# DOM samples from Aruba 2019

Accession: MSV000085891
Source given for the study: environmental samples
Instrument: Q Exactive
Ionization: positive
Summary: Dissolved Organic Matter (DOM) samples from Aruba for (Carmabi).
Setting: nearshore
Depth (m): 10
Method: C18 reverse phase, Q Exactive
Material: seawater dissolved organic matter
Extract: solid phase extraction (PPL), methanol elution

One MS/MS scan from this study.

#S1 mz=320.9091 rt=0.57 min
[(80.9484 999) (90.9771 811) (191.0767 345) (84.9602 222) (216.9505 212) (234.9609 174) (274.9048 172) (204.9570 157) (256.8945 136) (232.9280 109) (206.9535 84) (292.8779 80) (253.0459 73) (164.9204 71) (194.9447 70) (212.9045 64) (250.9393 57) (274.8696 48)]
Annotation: Reads as inorganic or metal-containing ion. Confidence 0.65.
